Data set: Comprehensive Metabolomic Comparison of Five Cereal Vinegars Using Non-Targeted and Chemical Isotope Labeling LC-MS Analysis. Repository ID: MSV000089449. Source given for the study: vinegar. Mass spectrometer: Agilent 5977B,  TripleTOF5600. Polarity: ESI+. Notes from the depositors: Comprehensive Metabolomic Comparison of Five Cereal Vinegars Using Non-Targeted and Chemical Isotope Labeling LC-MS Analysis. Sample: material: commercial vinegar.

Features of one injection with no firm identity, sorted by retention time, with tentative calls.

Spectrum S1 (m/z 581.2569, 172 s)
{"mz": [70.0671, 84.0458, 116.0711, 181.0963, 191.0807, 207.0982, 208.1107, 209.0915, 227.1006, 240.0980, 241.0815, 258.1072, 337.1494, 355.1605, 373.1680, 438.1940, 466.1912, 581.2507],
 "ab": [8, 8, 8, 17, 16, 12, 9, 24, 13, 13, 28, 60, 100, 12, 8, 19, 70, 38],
 "ann": ["", "C4H6NO+", "C5H10NO2+", "", "", "", "", "", "", "C10H14N3O4+", "", "", "", "", "", "", "", ""]}
Annotation: Ion C25H37N6O10+, likely [M+H]+ of C25H36N6O10; structure open.

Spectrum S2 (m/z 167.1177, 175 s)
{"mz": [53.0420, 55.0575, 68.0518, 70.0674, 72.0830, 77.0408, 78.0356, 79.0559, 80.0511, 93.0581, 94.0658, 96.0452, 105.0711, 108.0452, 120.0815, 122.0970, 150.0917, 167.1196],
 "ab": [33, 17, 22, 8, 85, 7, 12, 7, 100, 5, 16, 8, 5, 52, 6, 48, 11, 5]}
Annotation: Neutral losses: NH3 to 150.0917, CH3NO to 122.0970, C3H9N to 108.0452. Small ions: 122.0970 C8H12N+, 120.0815 C8H10N+, 108.0452 C6H6NO+, 96.0452 C5H6NO+, 94.0658 C6H8N+.

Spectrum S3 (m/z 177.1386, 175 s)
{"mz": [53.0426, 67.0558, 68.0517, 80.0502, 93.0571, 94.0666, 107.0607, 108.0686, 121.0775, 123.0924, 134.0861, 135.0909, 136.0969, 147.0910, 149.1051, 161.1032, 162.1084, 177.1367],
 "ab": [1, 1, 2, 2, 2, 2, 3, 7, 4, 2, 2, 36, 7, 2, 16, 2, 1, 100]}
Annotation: Neutral losses: C4H8 to 121.0775. Small ions: 107.0607 C6H7N2+, 80.0502 C5H6N+.

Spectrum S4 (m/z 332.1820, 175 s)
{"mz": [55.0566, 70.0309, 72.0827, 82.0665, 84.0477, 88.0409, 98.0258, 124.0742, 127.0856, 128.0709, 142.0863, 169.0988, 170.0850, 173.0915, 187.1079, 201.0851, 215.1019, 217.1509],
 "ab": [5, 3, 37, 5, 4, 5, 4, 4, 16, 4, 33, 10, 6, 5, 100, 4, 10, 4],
 "ann": ["", "", "", "", "", "", "", "", "", "C6H10NO2+", "C7H12NO2+", "C8H13N2O2+", "", "C7H13N2O3+", "C8H15N2O3+", "", "C9H15N2O4+", ""]}
Annotation: Tentatively Asp-Val-Val, CC(C)C(NC(=O)C(NC(=O)C(N)CC(=O)O)C(C)C)C(=O)O or a related isomer (C14H25N3O6, [M+H]+).
Chance of each structure for C14H25N3O6 [M+H]+: Asp-Val-Val, CC(C)C(NC(=O)C(NC(=O)C(N)CC(=O)O)C(C)C)C(=O)O: 60%; something else: 40%

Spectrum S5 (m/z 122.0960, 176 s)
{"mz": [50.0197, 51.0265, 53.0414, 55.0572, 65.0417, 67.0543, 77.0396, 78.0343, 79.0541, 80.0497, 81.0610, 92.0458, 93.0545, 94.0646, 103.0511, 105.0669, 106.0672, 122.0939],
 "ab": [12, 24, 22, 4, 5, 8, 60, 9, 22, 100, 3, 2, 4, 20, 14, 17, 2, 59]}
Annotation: Neutral losses: C2H4 to 94.0646, C3H6 to 80.0497, C2H7N to 77.0396. Ranked ion formulas (unconfirmed): C8H12N+ 0.83. If right, neutral C8H11N, [M+H]+. If C8H12N+: fragment formulas: 94.0646 C6H8N+, 80.0497 C5H6N+, 79.0541 C6H7+, 78.0343 C5H4N+, 77.0396 C6H5+, 67.0543 C5H7+. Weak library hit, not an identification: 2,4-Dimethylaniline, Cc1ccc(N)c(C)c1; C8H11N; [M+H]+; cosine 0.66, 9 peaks.

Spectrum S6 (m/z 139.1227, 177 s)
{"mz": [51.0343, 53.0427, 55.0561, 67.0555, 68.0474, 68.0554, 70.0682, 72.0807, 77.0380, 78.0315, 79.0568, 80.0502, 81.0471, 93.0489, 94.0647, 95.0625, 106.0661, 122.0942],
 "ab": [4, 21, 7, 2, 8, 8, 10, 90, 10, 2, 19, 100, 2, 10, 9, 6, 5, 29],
 "ann": ["", "", "", "", "", "", "", "C4H10N+", "", "", "", "C5H6N+", "", "", "C6H8N+", "", "", ""]}
Annotation: Ion C8H15N2+, likely [M+H]+ of C8H14N2; structure open. A better scan would help confirm this.

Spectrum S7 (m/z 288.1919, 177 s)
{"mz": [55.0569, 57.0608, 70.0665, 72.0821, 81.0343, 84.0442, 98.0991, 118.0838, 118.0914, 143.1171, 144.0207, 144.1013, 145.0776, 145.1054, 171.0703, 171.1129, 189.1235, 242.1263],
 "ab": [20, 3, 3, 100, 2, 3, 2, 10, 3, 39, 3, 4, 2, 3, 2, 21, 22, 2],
 "ann": ["", "", "", "C4H10N+", "", "", "", "", "", "", "", "C7H14NO2+", "", "", "", "C8H15N2O2+", "C8H17N2O3+", ""]}
Annotation: Tentatively Val-Ala-Val, CC(NC(=O)C(N)C(C)C)C(=O)NC(C(=O)O)C(C)C or a related isomer (C13H25N3O4, [M+H]+).
Chance of each structure for C13H25N3O4 [M+H]+: Val-Ala-Val, CC(NC(=O)C(N)C(C)C)C(=O)NC(C(=O)O)C(C)C: 51%; something else: 49%

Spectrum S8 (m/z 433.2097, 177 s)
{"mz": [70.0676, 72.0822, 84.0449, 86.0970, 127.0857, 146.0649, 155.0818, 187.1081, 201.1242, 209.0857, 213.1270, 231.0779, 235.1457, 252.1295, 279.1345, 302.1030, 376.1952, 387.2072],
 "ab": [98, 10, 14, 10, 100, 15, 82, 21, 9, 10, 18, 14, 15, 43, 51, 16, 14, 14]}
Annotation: Neutral losses: CH2O2 to 387.2072. Small ions: 86.0970 C5H12N+, 84.0449 C4H6NO+.

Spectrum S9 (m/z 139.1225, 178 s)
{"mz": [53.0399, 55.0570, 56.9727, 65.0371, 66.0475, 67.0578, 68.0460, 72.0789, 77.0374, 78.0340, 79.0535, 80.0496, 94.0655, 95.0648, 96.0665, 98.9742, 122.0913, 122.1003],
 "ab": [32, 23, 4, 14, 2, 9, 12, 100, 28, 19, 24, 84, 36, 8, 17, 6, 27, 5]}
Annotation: Best ion formula, uncertain: C8H15N2+. A better scan would help confirm this. Much of the strong signal is not assigned to this ion.

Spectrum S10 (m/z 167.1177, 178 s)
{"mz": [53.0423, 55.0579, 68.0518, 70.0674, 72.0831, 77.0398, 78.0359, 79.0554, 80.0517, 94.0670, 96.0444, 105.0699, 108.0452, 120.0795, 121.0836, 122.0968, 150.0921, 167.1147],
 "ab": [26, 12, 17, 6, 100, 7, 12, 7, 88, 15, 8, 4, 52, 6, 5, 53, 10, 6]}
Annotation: Neutral losses: CH3NO to 122.0968, C3H9N to 108.0452. Small ions: 122.0968 C8H12N+, 108.0452 C6H6NO+, 79.0554 C6H7+, 77.0398 C6H5+.

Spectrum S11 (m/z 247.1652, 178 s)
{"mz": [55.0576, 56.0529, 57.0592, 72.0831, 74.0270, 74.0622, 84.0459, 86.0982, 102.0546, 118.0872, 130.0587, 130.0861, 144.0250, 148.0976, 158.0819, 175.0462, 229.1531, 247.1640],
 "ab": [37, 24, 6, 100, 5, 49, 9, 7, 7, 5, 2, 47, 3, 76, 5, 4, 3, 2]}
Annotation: Small ions: 148.0976 C6H14NO3+, 118.0872 C5H12NO2+, 102.0546 C4H8NO2+.

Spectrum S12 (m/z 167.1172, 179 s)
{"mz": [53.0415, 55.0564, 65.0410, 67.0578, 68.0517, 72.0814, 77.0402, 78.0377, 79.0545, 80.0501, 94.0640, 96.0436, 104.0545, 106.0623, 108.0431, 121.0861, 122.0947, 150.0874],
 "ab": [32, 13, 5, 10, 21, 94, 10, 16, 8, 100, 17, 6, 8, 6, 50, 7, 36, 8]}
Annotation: Neutral losses: C3H9N to 108.0431. Small ions: 121.0861 C5H13O3+, 80.0501 C5H6N+, 79.0545 C6H7+, 72.0814 C4H10N+.

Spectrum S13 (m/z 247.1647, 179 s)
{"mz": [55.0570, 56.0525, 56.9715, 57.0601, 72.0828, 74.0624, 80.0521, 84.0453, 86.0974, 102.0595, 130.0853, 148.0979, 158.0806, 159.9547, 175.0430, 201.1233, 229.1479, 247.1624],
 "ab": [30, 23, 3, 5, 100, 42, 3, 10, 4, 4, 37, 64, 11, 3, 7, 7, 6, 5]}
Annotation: Small ions: 148.0979 C6H14NO3+, 84.0453 C4H6NO+.

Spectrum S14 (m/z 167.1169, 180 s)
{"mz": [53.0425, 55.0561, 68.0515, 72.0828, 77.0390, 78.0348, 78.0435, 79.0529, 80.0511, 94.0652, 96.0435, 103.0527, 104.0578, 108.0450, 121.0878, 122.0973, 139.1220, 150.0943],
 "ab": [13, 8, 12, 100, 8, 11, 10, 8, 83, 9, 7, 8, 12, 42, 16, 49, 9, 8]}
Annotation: Small ions: 122.0973 C8H12N+, 94.0652 C6H8N+, 77.0390 C6H5+.

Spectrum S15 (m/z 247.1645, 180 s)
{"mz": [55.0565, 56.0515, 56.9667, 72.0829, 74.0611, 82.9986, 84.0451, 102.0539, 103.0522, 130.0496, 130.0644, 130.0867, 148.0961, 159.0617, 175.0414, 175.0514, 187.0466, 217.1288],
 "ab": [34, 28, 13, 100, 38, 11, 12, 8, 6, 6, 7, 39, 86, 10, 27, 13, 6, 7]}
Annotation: Small ions: 148.0961 C6H14NO3+, 84.0451 C4H6NO+, 74.0611 C3H8NO+.
